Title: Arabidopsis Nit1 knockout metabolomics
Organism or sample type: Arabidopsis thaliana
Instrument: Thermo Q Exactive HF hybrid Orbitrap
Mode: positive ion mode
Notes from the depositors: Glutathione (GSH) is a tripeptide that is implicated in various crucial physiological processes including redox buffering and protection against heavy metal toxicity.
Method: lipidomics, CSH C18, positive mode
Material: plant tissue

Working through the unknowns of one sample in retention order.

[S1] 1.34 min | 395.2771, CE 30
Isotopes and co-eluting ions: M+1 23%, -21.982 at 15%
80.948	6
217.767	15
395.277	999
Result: Composition C21H40NaO5+; not identified further. Another ion of the same compound would help confirm this.

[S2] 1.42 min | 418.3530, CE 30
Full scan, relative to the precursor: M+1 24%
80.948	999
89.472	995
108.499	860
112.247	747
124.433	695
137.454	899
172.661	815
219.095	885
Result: Ion formula probably C23H48NO5+. This scan alone may not settle the call. Much of the strong signal is not assigned to this ion.

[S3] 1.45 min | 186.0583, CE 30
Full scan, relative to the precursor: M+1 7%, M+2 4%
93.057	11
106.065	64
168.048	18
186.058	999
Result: Ion formula probably C8H12NO2S+. This spectrum alone may not be enough to confirm it. Confidence 0.77.

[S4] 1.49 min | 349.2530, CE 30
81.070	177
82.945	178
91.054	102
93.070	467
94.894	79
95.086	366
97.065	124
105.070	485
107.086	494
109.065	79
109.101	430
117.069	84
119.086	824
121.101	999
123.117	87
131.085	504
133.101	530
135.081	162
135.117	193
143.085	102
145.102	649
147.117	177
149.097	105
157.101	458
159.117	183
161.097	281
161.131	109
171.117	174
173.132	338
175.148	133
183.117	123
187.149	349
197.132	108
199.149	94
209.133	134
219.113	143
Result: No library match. Formula: undetermined. Low-mass fragments fit 157.101 C12H13+, 145.102 C11H13+, 133.101 C10H13+, 131.085 C10H11+, 119.086 C9H11+, 107.086 C8H11+, 105.070 C8H9+, 93.070 C7H9+.

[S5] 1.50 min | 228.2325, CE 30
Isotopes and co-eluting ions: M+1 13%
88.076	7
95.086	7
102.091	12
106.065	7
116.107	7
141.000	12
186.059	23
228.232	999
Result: Likely formula C14H29NO ([M+H]+, ion C14H30NO+).

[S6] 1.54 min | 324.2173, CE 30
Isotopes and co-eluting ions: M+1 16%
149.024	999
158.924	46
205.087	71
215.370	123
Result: Composition C18H30NO4+; not identified further. Likely class: Benzene and substituted derivatives. Confidence 0.92.

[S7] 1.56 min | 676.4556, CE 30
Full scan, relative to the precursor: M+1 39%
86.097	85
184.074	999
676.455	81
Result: Ion formula probably C35H67NO9P+.

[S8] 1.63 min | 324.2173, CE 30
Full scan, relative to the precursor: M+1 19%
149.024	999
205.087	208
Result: Likely formula C18H26O4 ([M+NH4]+, ion C18H30NO4+). Likely class: Benzene and substituted derivatives. Confidence 0.98.
Candidates for C18H26O4 [M+NH4]+, with the chance of each: 1-O-butyl 2-O-hexyl benzene-1,2-dicarboxylate, CCCCCCOC(=O)c1ccccc1C(=O)OCCCC (12%); not listed (88%)

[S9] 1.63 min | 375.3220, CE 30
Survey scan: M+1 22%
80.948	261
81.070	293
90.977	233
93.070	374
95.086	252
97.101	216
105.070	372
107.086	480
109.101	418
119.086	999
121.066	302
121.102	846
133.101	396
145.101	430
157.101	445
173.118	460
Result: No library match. Formula: undetermined. Low-mass fragments fit 173.118 C9H17O3+, 157.101 C12H13+, 145.101 C11H13+, 133.101 C10H13+, 119.086 C9H11+, 109.101 C8H13+, 107.086 C8H11+, 93.070 C7H9+.

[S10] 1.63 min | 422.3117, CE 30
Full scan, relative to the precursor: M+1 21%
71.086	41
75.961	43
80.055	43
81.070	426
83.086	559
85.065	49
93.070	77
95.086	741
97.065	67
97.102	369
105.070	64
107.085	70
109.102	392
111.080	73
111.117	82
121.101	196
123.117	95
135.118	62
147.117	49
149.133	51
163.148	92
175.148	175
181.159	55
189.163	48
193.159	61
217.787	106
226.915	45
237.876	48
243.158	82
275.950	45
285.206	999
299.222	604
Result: Ion formula probably C21H44NO7+. Another ion of the same compound would help confirm this. Confidence 0.62.

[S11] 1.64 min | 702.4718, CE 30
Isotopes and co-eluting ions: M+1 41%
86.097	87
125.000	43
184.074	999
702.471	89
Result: Ion formula probably C37H69NO9P+.

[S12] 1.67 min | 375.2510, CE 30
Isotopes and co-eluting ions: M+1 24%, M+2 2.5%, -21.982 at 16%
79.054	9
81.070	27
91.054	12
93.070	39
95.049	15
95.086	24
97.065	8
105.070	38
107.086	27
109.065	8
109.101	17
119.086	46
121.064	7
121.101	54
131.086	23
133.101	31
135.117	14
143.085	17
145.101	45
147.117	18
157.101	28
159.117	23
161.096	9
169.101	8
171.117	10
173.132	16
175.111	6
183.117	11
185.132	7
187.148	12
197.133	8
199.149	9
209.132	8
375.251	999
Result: Likely formula C21H36O4 ([M+Na]+, ion C21H36NaO4+). Confidence 0.85.

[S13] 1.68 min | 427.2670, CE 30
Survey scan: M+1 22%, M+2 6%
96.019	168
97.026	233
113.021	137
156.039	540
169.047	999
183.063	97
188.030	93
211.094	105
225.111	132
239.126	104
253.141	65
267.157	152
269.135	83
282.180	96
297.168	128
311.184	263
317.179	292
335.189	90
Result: Ion formula probably C21H40NaO7+. Confidence 0.55.

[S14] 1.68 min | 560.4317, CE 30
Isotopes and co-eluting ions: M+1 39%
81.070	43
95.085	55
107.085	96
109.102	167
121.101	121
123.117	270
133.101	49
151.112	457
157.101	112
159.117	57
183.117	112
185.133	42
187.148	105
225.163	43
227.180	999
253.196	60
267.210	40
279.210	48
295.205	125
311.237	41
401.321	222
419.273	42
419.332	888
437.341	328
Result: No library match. Formula: undetermined. Low-mass fragments fit 159.117 C12H15+, 151.112 C10H15O+, 123.117 C9H15+, 109.102 C8H13+, 107.085 C8H11+, 95.085 C7H11+.

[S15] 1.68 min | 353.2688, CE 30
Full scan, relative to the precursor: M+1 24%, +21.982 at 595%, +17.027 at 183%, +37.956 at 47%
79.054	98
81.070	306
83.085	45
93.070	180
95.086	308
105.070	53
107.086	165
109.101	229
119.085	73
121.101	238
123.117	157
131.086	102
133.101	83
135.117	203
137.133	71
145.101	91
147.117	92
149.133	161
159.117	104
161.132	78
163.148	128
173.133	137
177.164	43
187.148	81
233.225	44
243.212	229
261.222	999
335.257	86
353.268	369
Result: Assigned ions: 261.222 C18H29O+, 95.086 C7H11+. Tentatively the lipid MG 18:3 (C21H36O4, [M+H]+). Confidence 0.57.

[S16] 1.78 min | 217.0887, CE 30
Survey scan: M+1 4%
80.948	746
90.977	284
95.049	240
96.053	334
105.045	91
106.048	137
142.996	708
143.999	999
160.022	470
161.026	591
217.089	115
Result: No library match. Formula: undetermined. Precursor loses C4H8 to 161.026. Low-mass fragments fit 95.049 C6H7O+.
